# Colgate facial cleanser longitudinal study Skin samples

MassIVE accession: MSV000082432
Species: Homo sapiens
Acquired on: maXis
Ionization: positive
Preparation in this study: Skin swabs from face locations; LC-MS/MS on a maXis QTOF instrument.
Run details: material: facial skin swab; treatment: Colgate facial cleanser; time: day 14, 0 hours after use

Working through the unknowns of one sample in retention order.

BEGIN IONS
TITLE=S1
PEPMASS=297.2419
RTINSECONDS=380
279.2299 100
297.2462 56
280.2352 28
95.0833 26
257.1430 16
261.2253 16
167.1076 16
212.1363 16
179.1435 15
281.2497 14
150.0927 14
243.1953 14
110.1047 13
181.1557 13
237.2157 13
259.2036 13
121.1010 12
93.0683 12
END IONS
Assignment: Losses from the precursor: H2O to 279.2299. Ranked ion formulas (unconfirmed): C18H33O3+ 0.87. Top candidate: [M+H]+ of C18H32O3. If C18H33O3+: assigned ions: 279.2299 C18H31O2+, 243.1953 C14H27O3+, 179.1435 C12H19O+, 167.1076 C10H15O2+, 121.1010 C9H13+.

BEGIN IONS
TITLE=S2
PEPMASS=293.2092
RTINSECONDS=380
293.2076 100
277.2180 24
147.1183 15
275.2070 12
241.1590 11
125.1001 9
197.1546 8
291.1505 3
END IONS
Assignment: Ion formula C16H30NaO3+; adduct and structure open. This ion alone may not settle the call.

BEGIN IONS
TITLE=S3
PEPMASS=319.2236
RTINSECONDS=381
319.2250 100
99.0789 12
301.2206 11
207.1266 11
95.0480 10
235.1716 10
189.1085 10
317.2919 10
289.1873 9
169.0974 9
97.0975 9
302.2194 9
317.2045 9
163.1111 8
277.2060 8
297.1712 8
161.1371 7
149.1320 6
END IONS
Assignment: Best ion formula, uncertain: C20H31O3+. A better scan would help confirm this.

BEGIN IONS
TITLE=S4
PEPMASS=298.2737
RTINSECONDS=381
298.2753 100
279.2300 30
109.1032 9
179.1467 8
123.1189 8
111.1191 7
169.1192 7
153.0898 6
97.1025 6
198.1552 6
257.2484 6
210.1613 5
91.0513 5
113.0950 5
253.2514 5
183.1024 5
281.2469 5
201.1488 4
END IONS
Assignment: Best ion formula, uncertain: C18H36NO2+.

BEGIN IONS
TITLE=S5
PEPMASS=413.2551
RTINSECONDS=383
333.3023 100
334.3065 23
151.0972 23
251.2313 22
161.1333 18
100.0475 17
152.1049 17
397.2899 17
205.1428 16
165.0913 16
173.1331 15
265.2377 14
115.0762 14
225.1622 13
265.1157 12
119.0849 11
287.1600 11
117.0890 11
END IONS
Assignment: Best ion formula, uncertain: C19H41O7S+. A better scan would help confirm this.

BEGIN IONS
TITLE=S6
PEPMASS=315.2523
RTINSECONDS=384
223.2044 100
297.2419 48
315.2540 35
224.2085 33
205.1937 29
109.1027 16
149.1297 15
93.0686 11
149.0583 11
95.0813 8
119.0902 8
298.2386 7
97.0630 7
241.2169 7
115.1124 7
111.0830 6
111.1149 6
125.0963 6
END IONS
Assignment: A weak lead: MG 15:1, C18H34O4, [M+H]+. Estimated probability 0.56.
Assigned peaks: 315.2540 C18H35O4+ (precursor); 297.2419 C18H33O3+ loss of H2O; 241.2169 C15H29O2+ loss of C3H6O2; 223.2044 C15H27O+ loss of C3H8O3; 205.1937 C15H25+; 125.0963 C8H13O+; 115.1124 C7H15O+; 93.0686 C7H9+

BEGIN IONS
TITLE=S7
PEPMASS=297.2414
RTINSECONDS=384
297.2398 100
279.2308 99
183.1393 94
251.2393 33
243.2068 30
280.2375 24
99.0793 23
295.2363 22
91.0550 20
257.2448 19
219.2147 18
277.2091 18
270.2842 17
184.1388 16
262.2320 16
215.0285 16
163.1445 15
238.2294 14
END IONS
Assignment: Likely formula C18H32O3 ([M+H]+, ion C18H33O3+).

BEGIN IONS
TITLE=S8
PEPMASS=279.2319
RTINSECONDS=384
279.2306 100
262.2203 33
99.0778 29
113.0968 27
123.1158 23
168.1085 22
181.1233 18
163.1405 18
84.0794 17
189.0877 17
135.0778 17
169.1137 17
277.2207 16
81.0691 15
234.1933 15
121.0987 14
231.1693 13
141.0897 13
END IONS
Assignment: Small ions: 113.0968 C7H13O+.

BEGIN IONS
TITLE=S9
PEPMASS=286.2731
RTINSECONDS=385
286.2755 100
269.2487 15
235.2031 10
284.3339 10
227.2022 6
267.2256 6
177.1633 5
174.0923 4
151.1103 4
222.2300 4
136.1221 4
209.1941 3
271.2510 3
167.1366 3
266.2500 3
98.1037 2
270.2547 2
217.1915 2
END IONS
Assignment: Best ion formula, uncertain: C17H36NO2+.

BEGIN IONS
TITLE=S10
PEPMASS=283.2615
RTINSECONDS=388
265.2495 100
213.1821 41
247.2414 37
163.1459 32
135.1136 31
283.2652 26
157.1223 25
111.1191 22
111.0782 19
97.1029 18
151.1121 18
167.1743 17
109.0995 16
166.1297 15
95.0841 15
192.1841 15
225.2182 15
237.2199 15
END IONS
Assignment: Ion formula C18H35O2+; adduct and structure open. Some main peaks are unassigned, so the spectrum may be mixed.

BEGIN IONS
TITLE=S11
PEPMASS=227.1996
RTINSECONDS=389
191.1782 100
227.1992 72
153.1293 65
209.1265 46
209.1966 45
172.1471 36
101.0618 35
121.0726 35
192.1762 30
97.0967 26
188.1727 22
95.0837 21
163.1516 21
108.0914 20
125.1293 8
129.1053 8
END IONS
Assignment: Likely formula C14H26O2 ([M+H]+, ion C14H27O2+). Some main peaks are unassigned, so the spectrum may be mixed.

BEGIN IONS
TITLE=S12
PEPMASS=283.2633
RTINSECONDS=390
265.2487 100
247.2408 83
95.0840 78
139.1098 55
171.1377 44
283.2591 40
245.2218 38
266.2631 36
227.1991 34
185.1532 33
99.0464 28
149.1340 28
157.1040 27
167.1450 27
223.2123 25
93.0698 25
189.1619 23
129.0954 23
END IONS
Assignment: Ion formula C18H35O2+; adduct and structure open. Some main peaks are unassigned, so the spectrum may be mixed.

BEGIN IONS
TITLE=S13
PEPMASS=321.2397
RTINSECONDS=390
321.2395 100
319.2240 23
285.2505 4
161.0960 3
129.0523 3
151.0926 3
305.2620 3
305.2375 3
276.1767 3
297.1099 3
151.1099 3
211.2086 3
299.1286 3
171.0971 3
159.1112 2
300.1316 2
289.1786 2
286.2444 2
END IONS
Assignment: Ion formula C20H33O3+; adduct and structure open. A better scan would help confirm this.

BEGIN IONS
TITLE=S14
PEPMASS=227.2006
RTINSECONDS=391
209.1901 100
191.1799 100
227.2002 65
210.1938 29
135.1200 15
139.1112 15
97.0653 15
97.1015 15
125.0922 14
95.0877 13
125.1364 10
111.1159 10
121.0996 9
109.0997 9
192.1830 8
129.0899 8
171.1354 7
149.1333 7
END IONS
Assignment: Tentatively delta-Tetradecalactone, CCCCCCCCCC1CCCC(=O)O1 or a related isomer (C14H26O2, [M+H]+). Estimated probability 0.51.
Structure candidates for C14H26O2 [M+H]+, most likely first: 36% delta-Tetradecalactone, CCCCCCCCCC1CCCC(=O)O1; 7% gamma-Tetradecalactone, CCCCCCCCCCC1CCC(=O)O1; 4% 8-heptyloxocan-2-one, CCCCCCCC1CCCCCC(=O)O1; 53% none of these
Assigned peaks: 227.2002 C14H27O2+ (precursor); 209.1901 C14H25O+ loss of H2O; 191.1799 C14H23+ loss of 2 H2O; 149.1333 C11H17+ loss of C3H10O2; 139.1112 C9H15O+ loss of C5H12O; 129.0899 C7H13O2+ loss of C7H14; 111.1159 C8H15+; 109.0997 C8H13+; 97.1015 C7H13+; 97.0653 C6H9O+

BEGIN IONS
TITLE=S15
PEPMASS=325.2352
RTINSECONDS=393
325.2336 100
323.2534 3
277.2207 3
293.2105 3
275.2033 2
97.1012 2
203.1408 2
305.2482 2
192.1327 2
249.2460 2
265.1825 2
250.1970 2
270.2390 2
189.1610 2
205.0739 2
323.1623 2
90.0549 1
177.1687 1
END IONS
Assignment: Losses from the precursor: CH4O to 293.2105. Small ions: 97.1012 C7H13+, 90.0549 C3H8NO2+.

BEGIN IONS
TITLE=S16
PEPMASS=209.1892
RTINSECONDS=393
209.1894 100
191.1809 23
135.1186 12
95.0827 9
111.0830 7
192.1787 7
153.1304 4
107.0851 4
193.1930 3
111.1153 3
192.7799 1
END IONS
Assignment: Ion formula C14H25O+; adduct and structure open. A better scan would help confirm this.

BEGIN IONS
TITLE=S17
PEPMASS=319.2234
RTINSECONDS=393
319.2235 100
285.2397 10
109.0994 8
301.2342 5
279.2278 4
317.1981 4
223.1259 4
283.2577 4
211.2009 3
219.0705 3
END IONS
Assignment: Best ion formula, uncertain: C20H31O3+. A better scan would help confirm this.

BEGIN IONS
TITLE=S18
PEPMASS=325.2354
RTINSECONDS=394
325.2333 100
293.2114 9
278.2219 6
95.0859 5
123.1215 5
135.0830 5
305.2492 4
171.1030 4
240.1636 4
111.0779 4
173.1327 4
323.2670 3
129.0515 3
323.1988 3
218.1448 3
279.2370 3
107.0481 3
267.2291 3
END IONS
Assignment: Small ions: 95.0859 C7H11+. Ranked ion formulas (unconfirmed): C19H33O4+ 0.18.

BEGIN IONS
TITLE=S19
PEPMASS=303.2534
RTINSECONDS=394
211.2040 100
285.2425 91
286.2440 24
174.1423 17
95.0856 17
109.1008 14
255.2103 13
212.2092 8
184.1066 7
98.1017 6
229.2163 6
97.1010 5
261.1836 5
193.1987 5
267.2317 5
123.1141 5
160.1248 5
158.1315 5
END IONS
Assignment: A weak lead: MG 14:0, C17H34O4, [M+H]+. Estimated probability 0.53.
Assigned peaks: 285.2425 C17H33O3+ loss of H2O; 267.2317 C17H31O2+ loss of 2 H2O; 229.2163 C14H29O2+ loss of C3H6O2; 211.2040 C14H27O+ loss of C3H8O3; 109.1008 C8H13+; 97.1010 C7H13+; 95.0856 C7H11+

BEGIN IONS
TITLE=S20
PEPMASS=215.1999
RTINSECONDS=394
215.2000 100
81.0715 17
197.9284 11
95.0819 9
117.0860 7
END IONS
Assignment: Ion formula C13H27O2+; adduct and structure open. A better scan would help confirm this.

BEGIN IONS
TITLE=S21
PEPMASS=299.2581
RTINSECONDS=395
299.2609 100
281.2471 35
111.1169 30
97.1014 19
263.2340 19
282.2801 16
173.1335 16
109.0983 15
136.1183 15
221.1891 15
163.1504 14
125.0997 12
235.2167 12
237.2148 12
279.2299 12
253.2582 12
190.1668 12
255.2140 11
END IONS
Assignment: Losses from the precursor: H2O to 281.2471. Ranked ion formulas (unconfirmed): C18H35O3+ 0.56. If C18H35O3+: fragments: 281.2471 C18H33O2+, 221.1891 C15H25O+, 111.1169 C8H15+, 97.1014 C7H13+.

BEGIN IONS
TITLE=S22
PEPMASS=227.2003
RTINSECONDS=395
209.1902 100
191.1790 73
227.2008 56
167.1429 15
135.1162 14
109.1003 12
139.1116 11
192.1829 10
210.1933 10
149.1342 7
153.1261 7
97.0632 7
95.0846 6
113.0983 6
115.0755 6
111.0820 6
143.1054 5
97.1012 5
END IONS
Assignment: Tentatively delta-Tetradecalactone, CCCCCCCCCC1CCCC(=O)O1 or a related isomer (C14H26O2, [M+H]+). Estimated probability 0.51.
Structure candidates for C14H26O2 [M+H]+, most likely first: 36% delta-Tetradecalactone, CCCCCCCCCC1CCCC(=O)O1; 7% gamma-Tetradecalactone, CCCCCCCCCCC1CCC(=O)O1; 4% 8-heptyloxocan-2-one, CCCCCCCC1CCCCCC(=O)O1; 53% none of these
Assigned peaks: 227.2008 C14H27O2+ (precursor); 209.1902 C14H25O+ loss of H2O; 191.1790 C14H23+ loss of 2 H2O; 167.1429 C11H19O+ loss of C3H8O; 153.1261 C10H17O+ loss of C4H10O; 143.1054 C8H15O2+ loss of C6H12; 139.1116 C9H15O+ loss of C5H12O; 115.0755 C6H11O2+; 109.1003 C8H13+; 97.1012 C7H13+; 95.0846 C7H11+

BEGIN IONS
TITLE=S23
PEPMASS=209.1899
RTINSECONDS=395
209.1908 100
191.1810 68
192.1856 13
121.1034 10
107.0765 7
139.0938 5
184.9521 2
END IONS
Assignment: Ion formula C14H25O+; adduct and structure open. A better scan would help confirm this.

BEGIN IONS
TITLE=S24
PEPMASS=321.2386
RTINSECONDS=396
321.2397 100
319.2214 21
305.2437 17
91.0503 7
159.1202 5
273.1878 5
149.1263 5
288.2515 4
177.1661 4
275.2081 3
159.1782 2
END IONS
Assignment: Ion formula C18H34NaO3+; adduct and structure open. This ion alone may not settle the call.

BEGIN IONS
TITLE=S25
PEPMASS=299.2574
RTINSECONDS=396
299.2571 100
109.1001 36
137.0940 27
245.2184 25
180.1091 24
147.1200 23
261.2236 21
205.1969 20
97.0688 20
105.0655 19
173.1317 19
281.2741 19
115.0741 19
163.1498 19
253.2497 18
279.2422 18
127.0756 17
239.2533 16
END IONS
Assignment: Likely formula C18H34O3 ([M+H]+, ion C18H35O3+). Some main peaks are unassigned, so the spectrum may be mixed.
